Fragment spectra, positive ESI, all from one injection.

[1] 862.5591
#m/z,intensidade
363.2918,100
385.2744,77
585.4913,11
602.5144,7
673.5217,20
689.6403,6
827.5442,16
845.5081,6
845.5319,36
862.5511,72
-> Neutral losses: NH3 to 845.5319. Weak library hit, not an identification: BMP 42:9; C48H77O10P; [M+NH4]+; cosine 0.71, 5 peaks. Eluted at 4.9 min.

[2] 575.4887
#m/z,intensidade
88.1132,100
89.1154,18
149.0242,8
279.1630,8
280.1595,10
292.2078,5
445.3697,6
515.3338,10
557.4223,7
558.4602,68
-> Tentative formulas, best first: C34H63N4O3+ 0.86. If C34H63N4O3+: fragment formulas: 558.4602 C34H60N3O3+, 445.3697 C29H49O3+, 292.2078 C21H26N+, 149.0242 C8H5O3+, 88.1132 C5H14N+. Eluted at 5.0 min.

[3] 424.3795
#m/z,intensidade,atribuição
99.0452,4,C5H7O2+
282.3167,10,C19H40N+
298.3104,6,C19H40NO+
308.3303,2,C21H42N+
326.3449,8,
366.3707,3,
406.3676,2,C26H48NO2+
406.4182,2,
407.3939,2,
424.3774,100,C26H50NO3+ (precursor)
-> Tentative composition C26H50NO3+. A better scan would help confirm this. Eluted at 5.0 min.

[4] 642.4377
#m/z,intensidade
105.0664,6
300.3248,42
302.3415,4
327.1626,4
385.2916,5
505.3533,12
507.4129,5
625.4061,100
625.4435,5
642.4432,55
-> Tentative composition C37H61N3O4P+. A better scan would help confirm this. Eluted at 5.0 min.

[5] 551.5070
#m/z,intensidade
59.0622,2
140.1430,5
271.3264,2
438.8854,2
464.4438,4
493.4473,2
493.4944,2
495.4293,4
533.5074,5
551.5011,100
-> By mass alone: 140.1430 C9H18N+. Eluted at 5.1 min.

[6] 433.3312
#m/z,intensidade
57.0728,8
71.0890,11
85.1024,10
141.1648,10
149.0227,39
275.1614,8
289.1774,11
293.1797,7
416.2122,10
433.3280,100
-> By mass alone: 141.1648 C10H21+. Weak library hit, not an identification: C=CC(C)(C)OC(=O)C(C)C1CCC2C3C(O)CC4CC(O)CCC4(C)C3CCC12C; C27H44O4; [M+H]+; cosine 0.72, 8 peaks. Eluted at 5.2 min.

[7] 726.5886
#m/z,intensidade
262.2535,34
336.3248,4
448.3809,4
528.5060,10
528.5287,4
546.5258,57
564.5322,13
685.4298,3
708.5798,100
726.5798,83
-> Neutral losses: H2O to 708.5798, C6H12O6 to 546.5258. Tentative formulas, best first: C42H80NO8+ 0.88. If right, neutral C42H79NO8, [M+H]+. If C42H80NO8+: peaks explained: 708.5798 C42H78NO7+, 564.5322 C36H70NO3+, 546.5258 C36H68NO2+, 336.3248 C22H42NO+, 262.2535 C18H32N+. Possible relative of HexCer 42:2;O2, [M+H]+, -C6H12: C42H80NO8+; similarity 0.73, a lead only. Eluted at 5.2 min.

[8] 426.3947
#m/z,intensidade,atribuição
59.0625,42,
282.3205,7,
284.2969,19,C18H38NO+
296.3329,7,C20H42N+
338.3705,5,
368.3890,89,C24H50NO+
408.3823,14,C26H50NO2+
408.4486,5,
409.3979,9,
426.3965,100,C26H52NO3+ (precursor)
-> Composition C26H52NO3+; not identified further. A better scan would help confirm this. Eluted at 5.2 min.

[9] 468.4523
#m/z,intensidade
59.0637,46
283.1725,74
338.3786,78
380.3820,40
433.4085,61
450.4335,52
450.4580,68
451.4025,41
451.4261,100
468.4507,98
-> Neutral losses: NH3 to 451.4261. Eluted at 5.2 min.

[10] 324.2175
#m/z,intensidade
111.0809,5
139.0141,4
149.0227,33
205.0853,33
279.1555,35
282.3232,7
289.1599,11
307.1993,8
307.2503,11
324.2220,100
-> Tentative composition C18H30NO4+. A better scan would help confirm this. Eluted at 5.3 min.

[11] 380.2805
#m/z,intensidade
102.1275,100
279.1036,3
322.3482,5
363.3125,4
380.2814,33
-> By mass alone: 102.1275 C6H16N+. Tentative formulas, best first: C22H38NO4+ 0.29. Eluted at 5.3 min.

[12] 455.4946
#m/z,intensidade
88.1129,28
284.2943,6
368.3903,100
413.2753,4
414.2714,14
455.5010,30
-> By mass alone: 88.1129 C5H14N+. Tentative formulas, best first: C29H63N2O+ 0.36. Eluted at 5.3 min.

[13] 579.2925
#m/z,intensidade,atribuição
300.3268,12,
301.1406,100,C16H22NaO4+
301.3312,10,
579.2924,20,C32H44NaO8+ (precursor)
-> Tentative composition C32H44NaO8+. Eluted at 5.3 min.

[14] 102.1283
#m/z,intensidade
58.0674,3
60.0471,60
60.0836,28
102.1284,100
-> Tentative composition C6H16N+. Eluted at 5.3 min.

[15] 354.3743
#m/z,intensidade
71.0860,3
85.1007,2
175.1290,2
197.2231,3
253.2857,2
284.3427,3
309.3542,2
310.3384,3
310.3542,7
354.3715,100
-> Tentative composition C23H48NO+. A better scan would help confirm this. Eluted at 5.3 min.

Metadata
Species: Mus musculus
Run details: time: 24 weeks of age; treatment: high-fat diet plus streptozotocin; strain: C57BL/6; material: dorsal root ganglia
Study: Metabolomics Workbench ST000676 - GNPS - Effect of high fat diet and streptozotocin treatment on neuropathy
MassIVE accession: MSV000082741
